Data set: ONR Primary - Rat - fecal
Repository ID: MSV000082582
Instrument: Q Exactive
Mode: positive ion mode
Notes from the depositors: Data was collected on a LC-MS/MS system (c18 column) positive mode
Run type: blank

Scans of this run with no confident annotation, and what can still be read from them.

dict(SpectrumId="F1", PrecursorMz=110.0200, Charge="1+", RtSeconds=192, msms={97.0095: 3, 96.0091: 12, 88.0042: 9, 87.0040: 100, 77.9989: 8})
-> Reads as magnesium adduct ion (MgC2H4N3O+). This scan alone may not settle the call.

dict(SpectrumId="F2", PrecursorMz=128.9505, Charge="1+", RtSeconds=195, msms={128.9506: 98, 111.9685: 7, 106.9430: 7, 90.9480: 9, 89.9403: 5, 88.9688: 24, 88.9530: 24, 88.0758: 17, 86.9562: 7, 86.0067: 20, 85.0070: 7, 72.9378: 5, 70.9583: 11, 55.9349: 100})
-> Reads as inorganic or metal-containing ion.

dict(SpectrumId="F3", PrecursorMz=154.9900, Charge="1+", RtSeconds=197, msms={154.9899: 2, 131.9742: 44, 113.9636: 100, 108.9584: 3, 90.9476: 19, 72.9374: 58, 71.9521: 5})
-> Reads as inorganic or metal-containing ion.

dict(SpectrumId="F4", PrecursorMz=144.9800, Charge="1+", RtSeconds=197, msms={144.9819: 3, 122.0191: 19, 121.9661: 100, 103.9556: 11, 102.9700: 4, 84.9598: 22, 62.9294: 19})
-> Reads as inorganic or metal-containing ion.

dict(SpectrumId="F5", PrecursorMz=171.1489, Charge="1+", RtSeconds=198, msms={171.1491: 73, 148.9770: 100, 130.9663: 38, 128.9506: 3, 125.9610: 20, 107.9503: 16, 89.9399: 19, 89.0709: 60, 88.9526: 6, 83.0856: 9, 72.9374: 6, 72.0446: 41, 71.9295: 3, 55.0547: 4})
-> Ion formula probably C9H19N2O+. Some main peaks are unassigned, so the spectrum may be mixed.

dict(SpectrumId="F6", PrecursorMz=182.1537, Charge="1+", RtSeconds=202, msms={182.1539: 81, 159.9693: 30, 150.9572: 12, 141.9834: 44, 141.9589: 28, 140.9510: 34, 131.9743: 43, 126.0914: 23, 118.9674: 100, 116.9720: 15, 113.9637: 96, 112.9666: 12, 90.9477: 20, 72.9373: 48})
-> Reads as inorganic or metal-containing ion.

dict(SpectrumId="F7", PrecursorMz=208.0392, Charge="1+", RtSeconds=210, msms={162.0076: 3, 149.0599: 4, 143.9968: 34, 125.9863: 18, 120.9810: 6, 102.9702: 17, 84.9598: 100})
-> Reads as calcium adduct ion (CaC7H10N3O2+).

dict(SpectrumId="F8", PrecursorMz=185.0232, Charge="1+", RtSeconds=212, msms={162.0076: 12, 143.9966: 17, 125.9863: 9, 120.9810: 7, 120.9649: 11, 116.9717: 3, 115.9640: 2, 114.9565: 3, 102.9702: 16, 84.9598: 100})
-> Reads as calcium adduct ion (CaC5H9N2O3+).

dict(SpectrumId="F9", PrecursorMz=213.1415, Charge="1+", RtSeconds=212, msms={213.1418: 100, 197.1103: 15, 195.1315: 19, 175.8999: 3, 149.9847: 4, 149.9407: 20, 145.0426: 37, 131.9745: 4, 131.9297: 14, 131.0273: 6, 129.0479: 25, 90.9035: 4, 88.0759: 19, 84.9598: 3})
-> Precursor loses H2O to 195.1315.

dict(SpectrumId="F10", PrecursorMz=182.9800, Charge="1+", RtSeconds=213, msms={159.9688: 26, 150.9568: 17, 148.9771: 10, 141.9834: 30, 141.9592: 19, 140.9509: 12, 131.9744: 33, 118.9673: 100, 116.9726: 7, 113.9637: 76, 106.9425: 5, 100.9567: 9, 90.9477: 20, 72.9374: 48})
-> Reads as inorganic or metal-containing ion.

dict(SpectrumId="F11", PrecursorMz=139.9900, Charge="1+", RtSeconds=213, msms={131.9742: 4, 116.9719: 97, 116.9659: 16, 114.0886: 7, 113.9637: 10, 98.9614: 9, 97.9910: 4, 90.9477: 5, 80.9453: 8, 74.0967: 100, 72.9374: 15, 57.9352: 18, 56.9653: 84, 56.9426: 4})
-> Reads as inorganic or metal-containing ion.

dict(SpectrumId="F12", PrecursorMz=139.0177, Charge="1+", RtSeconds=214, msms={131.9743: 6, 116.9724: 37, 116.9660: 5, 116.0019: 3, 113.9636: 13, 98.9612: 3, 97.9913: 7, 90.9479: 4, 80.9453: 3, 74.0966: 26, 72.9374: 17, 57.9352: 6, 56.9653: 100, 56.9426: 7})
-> Reads as inorganic or metal-containing ion.

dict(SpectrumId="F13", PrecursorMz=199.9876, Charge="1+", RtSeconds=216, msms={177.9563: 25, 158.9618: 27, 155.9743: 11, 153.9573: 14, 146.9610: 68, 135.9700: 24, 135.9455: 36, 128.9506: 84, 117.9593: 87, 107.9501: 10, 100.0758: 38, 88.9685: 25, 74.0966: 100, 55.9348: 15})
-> Reads as inorganic or metal-containing ion.

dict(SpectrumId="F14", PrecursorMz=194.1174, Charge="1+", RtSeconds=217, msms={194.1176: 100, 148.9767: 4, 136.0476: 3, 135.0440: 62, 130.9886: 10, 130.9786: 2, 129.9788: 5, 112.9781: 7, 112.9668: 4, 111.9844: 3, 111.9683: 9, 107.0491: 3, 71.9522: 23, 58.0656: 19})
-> Precursor loses C3H9N to 135.0440. Likely formula C11H16NO2 ([M]+, ion C11H16NO2+).
Structure candidates for C11H16NO2 [M]+, most likely first: (4-carboxyphenyl)methyl-trimethylazanium, C[N+](C)(C)Cc1ccc(C(=O)O)cc1: 0.48; (3-carboxyphenyl)methyl-trimethylazanium, C[N+](C)(C)Cc1cccc(C(=O)O)c1: 0.03; none of these: 0.49

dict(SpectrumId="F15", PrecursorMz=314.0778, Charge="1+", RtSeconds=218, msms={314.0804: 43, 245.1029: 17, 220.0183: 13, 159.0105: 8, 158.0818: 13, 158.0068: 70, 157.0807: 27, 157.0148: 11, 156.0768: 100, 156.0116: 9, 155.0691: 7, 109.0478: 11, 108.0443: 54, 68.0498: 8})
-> Unassigned.

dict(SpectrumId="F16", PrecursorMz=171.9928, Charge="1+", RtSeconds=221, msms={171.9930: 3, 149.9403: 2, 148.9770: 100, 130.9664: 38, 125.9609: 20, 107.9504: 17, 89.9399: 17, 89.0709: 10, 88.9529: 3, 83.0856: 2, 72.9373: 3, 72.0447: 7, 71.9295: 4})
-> Reads as inorganic or metal-containing ion.

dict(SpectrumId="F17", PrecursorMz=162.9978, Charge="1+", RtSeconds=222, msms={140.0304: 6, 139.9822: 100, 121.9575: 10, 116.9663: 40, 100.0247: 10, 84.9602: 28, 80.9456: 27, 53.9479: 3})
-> Reads as inorganic or metal-containing ion.

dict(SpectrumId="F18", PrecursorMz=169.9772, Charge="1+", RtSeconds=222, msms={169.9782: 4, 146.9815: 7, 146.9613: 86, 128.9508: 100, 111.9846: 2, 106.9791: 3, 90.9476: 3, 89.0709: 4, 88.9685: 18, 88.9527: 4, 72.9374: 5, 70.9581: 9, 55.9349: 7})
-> Reads as inorganic or metal-containing ion.

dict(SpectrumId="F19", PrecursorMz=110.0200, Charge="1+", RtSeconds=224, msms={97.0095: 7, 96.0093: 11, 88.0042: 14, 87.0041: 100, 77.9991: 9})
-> Reads as magnesium adduct ion (MgC2H4N3O+). This scan alone may not settle the call.

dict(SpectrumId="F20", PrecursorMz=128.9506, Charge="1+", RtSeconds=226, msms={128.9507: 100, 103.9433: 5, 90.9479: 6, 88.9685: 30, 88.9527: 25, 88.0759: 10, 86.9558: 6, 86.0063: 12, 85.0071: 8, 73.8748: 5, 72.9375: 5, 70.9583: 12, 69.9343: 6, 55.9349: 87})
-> Reads as inorganic or metal-containing ion.

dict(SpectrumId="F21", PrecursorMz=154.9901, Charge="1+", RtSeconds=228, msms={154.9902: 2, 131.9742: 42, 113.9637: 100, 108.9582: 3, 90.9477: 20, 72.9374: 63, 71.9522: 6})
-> Reads as inorganic or metal-containing ion.

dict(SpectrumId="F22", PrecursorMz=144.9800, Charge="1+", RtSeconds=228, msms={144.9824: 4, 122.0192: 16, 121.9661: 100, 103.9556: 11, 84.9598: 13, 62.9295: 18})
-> Reads as inorganic or metal-containing ion.

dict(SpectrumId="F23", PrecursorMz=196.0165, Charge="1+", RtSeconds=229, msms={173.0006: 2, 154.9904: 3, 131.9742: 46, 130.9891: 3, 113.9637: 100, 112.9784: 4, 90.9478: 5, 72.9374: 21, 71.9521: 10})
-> Reads as inorganic or metal-containing ion.

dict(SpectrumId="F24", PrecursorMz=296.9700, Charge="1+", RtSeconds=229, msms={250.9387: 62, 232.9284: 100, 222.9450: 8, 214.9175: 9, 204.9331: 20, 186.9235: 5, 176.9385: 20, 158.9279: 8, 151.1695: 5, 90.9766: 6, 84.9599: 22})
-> Reads as inorganic or metal-containing ion.

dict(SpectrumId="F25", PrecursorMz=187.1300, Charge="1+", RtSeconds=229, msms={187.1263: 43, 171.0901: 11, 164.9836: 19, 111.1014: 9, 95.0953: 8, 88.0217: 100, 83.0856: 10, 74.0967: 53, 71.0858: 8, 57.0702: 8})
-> No annotation.

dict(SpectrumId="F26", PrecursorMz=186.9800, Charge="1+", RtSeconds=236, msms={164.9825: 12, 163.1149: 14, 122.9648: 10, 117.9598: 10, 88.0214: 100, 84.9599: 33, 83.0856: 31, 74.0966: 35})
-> Reads as inorganic or metal-containing ion. This scan alone may not settle the call.

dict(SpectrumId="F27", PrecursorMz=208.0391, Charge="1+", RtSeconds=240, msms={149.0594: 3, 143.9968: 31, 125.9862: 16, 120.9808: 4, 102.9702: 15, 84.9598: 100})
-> Reads as calcium adduct ion (CaC7H10N3O2+).

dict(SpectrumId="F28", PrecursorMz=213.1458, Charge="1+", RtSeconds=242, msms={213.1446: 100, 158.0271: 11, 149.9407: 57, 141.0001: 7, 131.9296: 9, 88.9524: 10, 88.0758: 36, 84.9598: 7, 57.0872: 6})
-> Reads as inorganic or metal-containing ion. This scan alone may not settle the call.

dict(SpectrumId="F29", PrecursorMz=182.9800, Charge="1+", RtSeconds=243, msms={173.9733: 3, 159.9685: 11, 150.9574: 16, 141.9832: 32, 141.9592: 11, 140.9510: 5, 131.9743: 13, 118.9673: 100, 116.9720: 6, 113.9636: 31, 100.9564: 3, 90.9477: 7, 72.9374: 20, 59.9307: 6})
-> Reads as inorganic or metal-containing ion.
